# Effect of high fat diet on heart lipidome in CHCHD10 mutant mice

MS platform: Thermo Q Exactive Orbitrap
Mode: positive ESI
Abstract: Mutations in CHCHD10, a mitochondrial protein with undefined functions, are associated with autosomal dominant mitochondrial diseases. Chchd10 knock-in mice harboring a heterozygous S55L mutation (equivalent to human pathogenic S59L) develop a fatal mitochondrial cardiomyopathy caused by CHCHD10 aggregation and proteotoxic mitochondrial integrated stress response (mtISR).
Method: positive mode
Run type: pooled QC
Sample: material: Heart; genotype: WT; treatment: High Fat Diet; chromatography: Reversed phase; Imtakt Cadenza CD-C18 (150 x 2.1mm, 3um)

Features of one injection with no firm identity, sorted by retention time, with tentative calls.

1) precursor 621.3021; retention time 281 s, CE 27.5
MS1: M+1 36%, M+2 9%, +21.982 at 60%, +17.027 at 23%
361.273 (100) (C23H37O3+)
287.236 (24) (C20H31O+)
269.226 (41) (C20H29+)
261.037 (11) (C6H14O9P+)
243.208 (7)
203.179 (26) (C15H23+)
189.163 (11) (C14H21+)
175.148 (12) (C13H19+)
173.132 (10) (C13H17+)
173.021 (10) (C3H10O6P+)
171.116 (16) (C13H15+)
161.132 (9) (C12H17+)
157.100 (14) (C12H13+)
155.010 (35) (C3H8O5P+)
147.116 (12) (C11H15+)
145.101 (13) (C11H13+)
135.116 (5) (C10H15+)
133.101 (28) (C10H13+)
131.085 (17) (C10H11+)
129.054 (24) (C6H9O3+)
121.101 (15) (C9H13+)
119.085 (28) (C9H11+)
117.070 (11) (C9H9+)
109.101 (12) (C8H13+)
109.028 (5) (C6H5O2+)
107.086 (20) (C8H11+)
105.070 (16) (C8H9+)
98.984 (25) (H4O4P+)
95.086 (26) (C7H11+)
93.070 (24) (C7H9+)
91.054 (21) (C7H7+)
81.070 (24) (C6H9+)
79.054 (18) (C6H7+)
69.070 (9) (C5H9+)
67.054 (24) (C5H7+)
55.055 (5) (C4H7+)
ID: Likely the lipid LPI 20:4 (C29H49O12P, [M+H]+). Confidence 0.82.

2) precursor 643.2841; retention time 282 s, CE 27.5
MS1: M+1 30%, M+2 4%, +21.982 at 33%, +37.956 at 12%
643.283 (19) (C29H49NaO12P+ precursor)
616.798 (3)
481.234 (3)
463.220 (25) (C23H37NaO6P+)
401.266 (5)
364.914 (3)
361.273 (11)
283.018 (100) (C6H13NaO9P+)
265.008 (15) (C6H11NaO8P+)
208.008 (3)
203.179 (3)
203.052 (4) (C6H12NaO6+)
176.992 (4)
119.085 (4) (C9H11+)
93.981 (3)
ID: Likely the lipid LPI 20:4 (C29H49O12P, [M+Na]+). Confidence 0.88.

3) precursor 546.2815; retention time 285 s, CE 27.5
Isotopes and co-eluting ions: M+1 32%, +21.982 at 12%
361.273 (95) (C23H37O3+)
298.867 (15)
286.735 (15)
269.224 (18)
244.984 (15) (C8H6O7P+)
241.847 (15)
227.202 (17)
222.221 (16) (C15H28N+)
195.922 (14)
173.021 (20) (C3H10O6P+)
137.114 (15)
133.101 (21) (C10H13+)
106.049 (60) (C3H8NO3+)
102.128 (16) (C6H16N+)
93.070 (25) (C7H9+)
88.039 (100) (C3H6NO2+)
69.070 (15) (C5H9+)
59.919 (11)
56.890 (12)
51.013 (13)
ID: Likely the lipid LPS 20:4 (C26H44NO9P, [M+H]+). Confidence 0.71.

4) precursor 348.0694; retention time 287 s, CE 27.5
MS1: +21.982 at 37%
348.070 (3) (C10H15N5O7P+ precursor)
136.062 (100) (C5H6N5+)
113.060 (3)
97.028 (4) (C5H5O2+)
ID: Tentatively adenosine 5'-monophosphate, Nc1ncnc2c1ncn2C1OC(COP(=O)(O)O)C(O)C1O or a related isomer (C10H14N5O7P, [M+H]+). Confidence 0.52.
Structure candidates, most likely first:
  adenosine 5'-monophosphate, Nc1ncnc2c1ncn2C1OC(COP(=O)(O)O)C(O)C1O as [M+H]+, p=47%
  2'-Adenylic acid, Nc1ncnc2c1ncn2C1OC(CO)C(O)C1OP(=O)(O)O as [M+H]+, p=7%
  3'-AMP, Nc1ncnc2c1ncn2C1OC(CO)C(OP(=O)(O)O)C1O as [M+H]+, p=4%
  Alpha-adenosine monophosphate, Nc1ncnc2ncn(C3OC(COP(=O)(O)O)C(O)C3O)c12 as [M+H]+, p=4%
  Nc1ncnc2c1ncn2C1OC(CO)C(O[P+](O)(O)O)C1O as [M]+, p=3%
  not listed, p=35%

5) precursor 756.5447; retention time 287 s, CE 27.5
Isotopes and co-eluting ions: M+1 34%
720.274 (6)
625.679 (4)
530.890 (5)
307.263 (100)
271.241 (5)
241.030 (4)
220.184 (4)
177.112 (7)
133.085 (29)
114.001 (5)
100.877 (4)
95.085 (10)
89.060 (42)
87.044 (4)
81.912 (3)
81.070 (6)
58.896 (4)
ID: Small ions: 95.085 C7H11+, 89.060 C4H9O2+, 81.070 C6H9+. Often a marker: 89.060 (polyethylene glycol unit); isomers are possible.

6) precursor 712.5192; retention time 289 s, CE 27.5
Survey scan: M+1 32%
591.150 (3)
407.196 (3)
307.262 (100) (C20H35O2+)
133.086 (22) (C6H13O3+)
121.129 (2)
109.101 (4) (C8H13+)
95.085 (3)
89.060 (25) (C4H9O2+)
81.070 (3)
ID: Likely formula C36H70O12 ([M+NH4]+, ion C36H74NO12+). Confidence 0.71.
Structure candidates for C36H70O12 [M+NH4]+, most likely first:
  CCCCCCC(O)CC=CCCCCCCCC(=O)OCCOCCOCCOCCOCCOCCOCCOCCOCCO (in silico), p=16%
  not listed, p=84%

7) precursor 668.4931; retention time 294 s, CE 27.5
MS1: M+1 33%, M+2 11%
584.379 (2)
470.482 (2)
360.275 (2)
307.262 (100) (C20H35O2+)
133.086 (18) (C6H13O3+)
131.995 (2)
123.117 (3)
115.120 (2)
97.101 (2)
95.085 (5) (C7H11+)
89.059 (19) (C4H9O2+)
85.910 (2)
81.070 (4) (C6H9+)
67.054 (2)
ID: Likely formula C34H66O11 ([M+NH4]+, ion C34H70NO11+). Confidence 0.72.
Structure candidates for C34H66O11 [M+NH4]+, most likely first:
  CCCCCCC(O)CC=CCCCCCCCC(=O)OCCOCCOCCOCCOCCOCCOCCOCCO (in silico), p=12%
  not listed, p=88%

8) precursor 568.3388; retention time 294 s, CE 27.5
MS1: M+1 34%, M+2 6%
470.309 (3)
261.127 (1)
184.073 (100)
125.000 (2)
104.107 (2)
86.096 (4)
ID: Likely the lipid LPC 22:6 (C30H50NO7P, [M+H]+). Confidence 0.84.

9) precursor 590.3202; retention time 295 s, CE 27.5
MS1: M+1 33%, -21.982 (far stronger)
590.326 (2) (C30H50NNaO7P+ precursor)
531.248 (44) (C27H41NaO7P+)
500.335 (2)
407.255 (36)
385.272 (24)
199.968 (2)
164.992 (3)
146.982 (100) (C2H5NaO4P+)
135.113 (2)
133.087 (2)
95.085 (3)
93.070 (2)
88.112 (2)
86.096 (31) (C5H12N+)
79.054 (3)
67.054 (2)
59.027 (2)
ID: A weak lead: LPC 22:6, C30H50NO7P, [M+Na]+. Confidence 0.58.

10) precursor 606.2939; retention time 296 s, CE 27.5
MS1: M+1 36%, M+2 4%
606.293 (5) (C30H50KNO7P+ precursor)
547.221 (40) (C27H41KO7P+)
403.423 (3)
385.270 (4)
162.955 (100) (C2H5KO4P+)
152.119 (3)
104.107 (6) (C5H14NO+)
93.070 (5) (C7H9+)
86.096 (71) (C5H12N+)
ID: Likely the lipid LPC 22:6 (C30H50NO7P, [M+K]+). Another ion of the same compound would help confirm this. Confidence 0.79.

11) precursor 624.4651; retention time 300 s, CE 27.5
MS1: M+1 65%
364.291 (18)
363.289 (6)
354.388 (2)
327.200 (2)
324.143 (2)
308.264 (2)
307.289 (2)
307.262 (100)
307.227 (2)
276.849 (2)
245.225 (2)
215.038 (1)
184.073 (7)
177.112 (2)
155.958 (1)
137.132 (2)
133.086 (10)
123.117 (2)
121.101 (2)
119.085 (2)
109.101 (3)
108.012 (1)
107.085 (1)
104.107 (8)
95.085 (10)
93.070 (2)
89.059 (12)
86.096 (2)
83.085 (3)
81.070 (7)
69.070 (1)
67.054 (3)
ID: Small ions: 133.086 C6H13O3+, 104.107 C5H14NO+, 95.085 C7H11+, 89.059 C4H9O2+, 81.070 C6H9+.

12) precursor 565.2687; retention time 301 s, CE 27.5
556.946 (3)
525.416 (3)
523.560 (3)
467.293 (100) (C28H44KO3+)
293.249 (3)
261.126 (77) (C19H17O+)
243.116 (14) (C19H15+)
217.040 (3)
207.174 (53) (C14H23O+)
184.096 (5)
174.083 (3)
159.059 (22)
107.086 (5) (C8H11+)
95.049 (12) (C6H7O+)
89.060 (5)
83.086 (3)
81.033 (3)
69.070 (5) (C5H9+)
51.921 (4)
ID: Tentative composition C28H47KO7P+. Another ion of the same compound would help confirm this. Confidence 0.58.

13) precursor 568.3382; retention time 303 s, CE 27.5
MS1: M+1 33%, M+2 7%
186.077 (22)
185.077 (36)
184.073 (100)
124.999 (2)
104.107 (2)
87.100 (1)
86.096 (5) (C5H12N+)
60.081 (2)
ID: Likely the lipid LPC 22:6 (C30H50NO7P, [M+H]+). Confidence 0.80.

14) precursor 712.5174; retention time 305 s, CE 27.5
686.275 (3)
563.142 (5)
550.763 (3)
427.314 (3)
391.750 (3)
307.263 (100) (C20H35O2+)
184.073 (12)
177.112 (5) (C8H17O4+)
146.981 (11)
133.086 (17) (C6H13O3+)
124.864 (2)
104.107 (5)
95.085 (9) (C7H11+)
89.060 (27) (C4H9O2+)
81.070 (5) (C6H9+)
53.031 (2)
ID: Tentative composition C36H74NO12+. Confidence 0.71.
Structure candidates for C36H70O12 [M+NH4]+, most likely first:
  CCCCCCC(O)CC=CCCCCCCCC(=O)OCCOCCOCCOCCOCCOCCOCCOCCOCCO (in silico), p=16%
  not listed, p=84%

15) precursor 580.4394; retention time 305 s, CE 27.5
507.989 (2)
497.453 (2)
307.263 (100) (C20H35O2+)
307.227 (2)
263.067 (1)
195.990 (1)
133.086 (7) (C6H13O3+)
121.101 (1)
109.101 (3)
104.107 (2)
95.895 (1)
95.085 (6) (C7H11+)
89.060 (11) (C4H9O2+)
81.070 (3)
75.953 (1)
74.924 (1)
67.054 (2)
ID: Likely formula C30H58O9 ([M+NH4]+, ion C30H62NO9+). Confidence 0.77.
Structure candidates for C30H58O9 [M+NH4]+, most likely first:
  CCCCCCC(O)CC=CCCCCCCCC(=O)OCCOCCOCCOCCOCCOCCO (in silico), p=14%
  not listed, p=86%

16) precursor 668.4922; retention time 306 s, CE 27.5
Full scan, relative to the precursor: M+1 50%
383.166 (3)
381.236 (2)
308.265 (3)
307.292 (2)
307.263 (100) (C20H35O2+)
306.731 (2)
300.998 (3)
245.227 (3)
240.099 (3)
184.073 (11)
177.112 (3)
167.858 (2)
133.086 (15) (C6H13O3+)
104.107 (33)
95.085 (4) (C7H11+)
89.060 (18) (C4H9O2+)
86.096 (5)
81.070 (3)
ID: Tentative composition C34H70NO11+. Confidence 0.73.
